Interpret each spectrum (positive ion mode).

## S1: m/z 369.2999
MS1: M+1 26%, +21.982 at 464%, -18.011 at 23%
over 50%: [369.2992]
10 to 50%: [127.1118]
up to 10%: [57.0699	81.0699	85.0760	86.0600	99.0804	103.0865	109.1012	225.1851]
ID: Fragments: 127.1118 C8H15O+, 57.0699 C4H9+. Best ion formula, uncertain: C22H41O4+. Elutes at 5.4 min. CE 23.

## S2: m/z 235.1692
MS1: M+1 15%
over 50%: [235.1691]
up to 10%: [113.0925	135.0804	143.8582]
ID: Ion formula C15H23O2+; adduct and structure open. Elutes at 5.4 min. CE 23.

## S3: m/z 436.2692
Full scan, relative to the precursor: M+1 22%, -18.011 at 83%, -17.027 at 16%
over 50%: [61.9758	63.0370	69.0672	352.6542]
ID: Best ion formula, uncertain: C24H38NO6+. A better scan would help confirm this. Some main peaks are unassigned, so the spectrum may be mixed. Elutes at 5.4 min. CE 23.

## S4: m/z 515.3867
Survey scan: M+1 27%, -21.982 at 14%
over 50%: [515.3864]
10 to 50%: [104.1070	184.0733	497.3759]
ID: Mass differences fit H2O to 497.3759. Ranked ion formulas (unconfirmed): C28H55N2O4S+ (92% of fragment height). If right, neutral C28H54N2O4S, [M+H]+. Under C28H55N2O4S+: main product ions: 497.3759 C28H53N2O3S+, 104.1070 C5H14NO+. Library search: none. Elutes at 5.4 min. CE 23.

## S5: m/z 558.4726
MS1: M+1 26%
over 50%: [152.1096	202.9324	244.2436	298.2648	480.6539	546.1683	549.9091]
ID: Ion formula C32H64NO6+; adduct and structure open. A better scan would help confirm this. Some main peaks are unassigned, so the spectrum may be mixed. Elutes at 5.4 min. CE 23.

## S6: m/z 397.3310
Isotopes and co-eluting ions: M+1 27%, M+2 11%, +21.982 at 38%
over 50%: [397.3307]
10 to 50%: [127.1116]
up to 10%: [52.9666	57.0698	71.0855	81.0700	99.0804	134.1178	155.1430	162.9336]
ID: Peaks explained: 155.1430 C10H19O+, 127.1116 C8H15O+. Ion formula C24H45O4+; adduct and structure open. Confidence 0.99. Elutes at 5.4 min. CE 23.
Chance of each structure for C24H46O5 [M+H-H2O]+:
[2-(hydroxymethyl)-2-(octanoyloxymethyl)butyl] decanoate, CCCCCCCCCC(=O)OCC(CC)(CO)COC(=O)CCCCCCC: 0.18
not listed: 0.82

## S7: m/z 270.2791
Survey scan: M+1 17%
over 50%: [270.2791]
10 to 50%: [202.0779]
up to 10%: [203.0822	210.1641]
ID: Best ion formula, uncertain: C17H36NO+. Elutes at 5.5 min. CE 23.

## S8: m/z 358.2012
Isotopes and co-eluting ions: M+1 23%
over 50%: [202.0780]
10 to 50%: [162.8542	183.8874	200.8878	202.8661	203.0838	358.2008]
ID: Ion formula C21H28NO4+; adduct and structure open. A better scan would help confirm this. Elutes at 5.5 min. CE 23.

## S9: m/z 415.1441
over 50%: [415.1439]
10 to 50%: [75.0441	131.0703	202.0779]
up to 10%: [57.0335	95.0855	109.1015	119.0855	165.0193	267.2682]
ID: No formula scored well. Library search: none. The spectrum may be mixed. Elutes at 5.5 min. CE 23.

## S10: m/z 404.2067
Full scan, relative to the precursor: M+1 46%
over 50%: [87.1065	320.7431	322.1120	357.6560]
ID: Best ion formula, uncertain: C22H30NO6+. Some main peaks are unassigned, so the spectrum may be mixed. Elutes at 5.5 min. CE 23.

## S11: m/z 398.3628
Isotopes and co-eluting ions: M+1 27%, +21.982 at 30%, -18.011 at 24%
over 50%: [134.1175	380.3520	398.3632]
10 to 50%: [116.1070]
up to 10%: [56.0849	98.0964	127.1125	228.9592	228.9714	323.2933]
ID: Mass differences fit H2O to 380.3520. Fragment formulas: 380.3520 C24H46NO2+, 134.1175 C6H16NO2+. A weak lead: FA 18:1 amide of diisopropanolamine, C24H47NO3, [M+H]+. Confidence 0.62. Elutes at 5.5 min. CE 23.

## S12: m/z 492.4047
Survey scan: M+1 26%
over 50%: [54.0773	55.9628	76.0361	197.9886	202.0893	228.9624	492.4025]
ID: Best ion formula, uncertain: C30H54NO4+. A better scan would help confirm this. Some main peaks are unassigned, so the spectrum may be mixed. Elutes at 5.5 min. CE 23.

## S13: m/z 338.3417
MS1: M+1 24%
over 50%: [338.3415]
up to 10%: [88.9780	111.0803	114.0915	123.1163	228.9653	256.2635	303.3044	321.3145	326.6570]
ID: Mass differences fit NH3 to 321.3145, H2O + NH3 to 303.3044. Peaks explained: 321.3145 C22H41O+, 303.3044 C22H39+, 256.2635 C16H34NO+, 123.1163 C9H15+, 114.0915 C6H12NO+, 111.0803 C7H11O+. A weak lead: FA 22:1 amide, C22H43NO, [M+H]+. Confidence 0.63. Elutes at 5.5 min. CE 23.

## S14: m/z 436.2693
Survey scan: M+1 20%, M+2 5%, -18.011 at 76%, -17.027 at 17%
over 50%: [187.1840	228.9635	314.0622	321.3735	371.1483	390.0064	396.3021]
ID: Best ion formula, uncertain: C24H38NO6+. A better scan would help confirm this. Some main peaks are unassigned, so the spectrum may be mixed. Elutes at 5.6 min. CE 23.

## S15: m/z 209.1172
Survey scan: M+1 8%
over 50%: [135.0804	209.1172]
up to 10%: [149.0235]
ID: Best ion formula, uncertain: C12H17O3+. Confidence 0.87. Elutes at 5.6 min. CE 23.

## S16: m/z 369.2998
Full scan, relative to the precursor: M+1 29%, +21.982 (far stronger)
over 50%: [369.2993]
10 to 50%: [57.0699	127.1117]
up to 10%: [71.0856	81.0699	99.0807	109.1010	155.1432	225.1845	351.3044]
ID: Fragments: 127.1117 C8H15O+, 109.1010 C8H13+, 81.0699 C6H9+, 57.0699 C4H9+. Best ion formula, uncertain: C22H41O4+. Elutes at 5.6 min. CE 23.

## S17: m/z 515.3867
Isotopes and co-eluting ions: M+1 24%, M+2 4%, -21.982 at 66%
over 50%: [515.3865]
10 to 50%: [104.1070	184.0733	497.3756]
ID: Mass differences fit H2O to 497.3756. No formula scored well. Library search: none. Elutes at 5.6 min. CE 23.

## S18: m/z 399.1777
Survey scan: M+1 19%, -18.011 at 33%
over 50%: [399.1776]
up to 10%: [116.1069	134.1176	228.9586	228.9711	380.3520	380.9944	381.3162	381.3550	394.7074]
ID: No formula scored well. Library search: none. Elutes at 5.6 min. CE 23.

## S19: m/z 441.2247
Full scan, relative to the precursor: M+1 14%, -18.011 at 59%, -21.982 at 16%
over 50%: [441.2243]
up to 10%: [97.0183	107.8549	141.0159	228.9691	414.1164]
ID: Best ion formula, uncertain: C24H34NaO6+. A better scan would help confirm this. Elutes at 5.6 min. CE 23.

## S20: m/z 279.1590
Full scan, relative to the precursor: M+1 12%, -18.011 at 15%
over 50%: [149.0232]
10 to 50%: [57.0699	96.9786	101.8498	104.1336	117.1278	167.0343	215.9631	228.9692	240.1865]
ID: [M+H]+ of C16H22O4; a weak lead is MEHP, CCCCC(CC)COC(=O)c1ccccc1C(=O)O or something close to it. Likely class: Benzene and substituted derivatives. Confidence 0.63. Elutes at 5.6 min. CE 23.
Chance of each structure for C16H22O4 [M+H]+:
MEHP, CCCCC(CC)COC(=O)c1ccccc1C(=O)O: 0.31
Octyl hydrogen phthalate, CCCCCCCCOC(=O)c1ccccc1C(=O)O: 0.04
not listed: 0.65

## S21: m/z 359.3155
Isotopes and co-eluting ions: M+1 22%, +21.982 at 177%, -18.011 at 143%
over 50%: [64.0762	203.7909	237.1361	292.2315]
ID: Best ion formula, uncertain: C21H43O4+. Some main peaks are unassigned, so the spectrum may be mixed. Elutes at 5.6 min. CE 23.

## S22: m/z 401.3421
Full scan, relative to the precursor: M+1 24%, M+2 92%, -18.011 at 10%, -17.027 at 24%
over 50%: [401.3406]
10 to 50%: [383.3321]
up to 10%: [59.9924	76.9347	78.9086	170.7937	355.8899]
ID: Mass differences fit H2O to 383.3321. Best ion formula, uncertain: C27H45O2+. A better scan would help confirm this. Elutes at 5.6 min. CE 23.

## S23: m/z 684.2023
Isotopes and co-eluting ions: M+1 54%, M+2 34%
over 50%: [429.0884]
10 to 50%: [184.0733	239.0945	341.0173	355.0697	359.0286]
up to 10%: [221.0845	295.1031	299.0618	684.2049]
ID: Reads as siloxane background ion. Confidence 0.95. Elutes at 5.7 min. CE 23.

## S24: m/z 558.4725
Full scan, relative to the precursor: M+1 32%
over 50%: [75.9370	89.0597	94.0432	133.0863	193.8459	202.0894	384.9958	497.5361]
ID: Best ion formula, uncertain: C32H64NO6+. A better scan would help confirm this. Some main peaks are unassigned, so the spectrum may be mixed. Elutes at 5.7 min. CE 23.

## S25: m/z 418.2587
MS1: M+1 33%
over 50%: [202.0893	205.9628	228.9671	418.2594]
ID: Best ion formula, uncertain: C24H36NO5+. Some main peaks are unassigned, so the spectrum may be mixed. Elutes at 5.7 min. CE 23.

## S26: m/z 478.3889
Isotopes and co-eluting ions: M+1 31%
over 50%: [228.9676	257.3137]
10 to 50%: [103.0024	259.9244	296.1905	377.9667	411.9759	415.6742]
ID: Best ion formula, uncertain: C29H52NO4+. Some main peaks are unassigned, so the spectrum may be mixed. Elutes at 5.7 min. CE 23.

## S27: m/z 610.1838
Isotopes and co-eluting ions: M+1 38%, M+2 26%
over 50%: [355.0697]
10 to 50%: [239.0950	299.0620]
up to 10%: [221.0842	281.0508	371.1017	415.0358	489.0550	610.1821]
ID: Reads as siloxane background ion. Confidence 0.95. Elutes at 5.7 min. CE 23.

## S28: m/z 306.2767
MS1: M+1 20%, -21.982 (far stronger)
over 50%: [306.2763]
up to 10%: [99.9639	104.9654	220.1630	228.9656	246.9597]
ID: Ion formula C18H37NNaO+; adduct and structure open. This ion alone may not settle the call. Elutes at 5.7 min. CE 23.

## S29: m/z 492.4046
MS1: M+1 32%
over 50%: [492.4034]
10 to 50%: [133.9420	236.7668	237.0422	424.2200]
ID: Best ion formula, uncertain: C30H54NO4+. A better scan would help confirm this. Elutes at 5.7 min. CE 23.

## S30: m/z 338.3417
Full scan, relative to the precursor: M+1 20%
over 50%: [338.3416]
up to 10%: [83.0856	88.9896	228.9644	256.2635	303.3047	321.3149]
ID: Mass differences fit NH3 to 321.3149, H2O + NH3 to 303.3047. Fragments: 321.3149 C22H41O+, 303.3047 C22H39+, 256.2635 C16H34NO+. A weak lead: FA 22:1 amide, C22H43NO, [M+H]+. Confidence 0.68. Elutes at 5.7 min. CE 23.

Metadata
Species: Homo sapiens
Acquired on: Thermo Orbitrap Exploris 240
Sample metadata: strain: HFF-hTERT fibroblasts; treatment: mock infection; material: cultured fibroblast cells; time: 72 hours post infection; infection status: Uninfected; sample source: Primary human fibroblast cells (HFF)
Dataset: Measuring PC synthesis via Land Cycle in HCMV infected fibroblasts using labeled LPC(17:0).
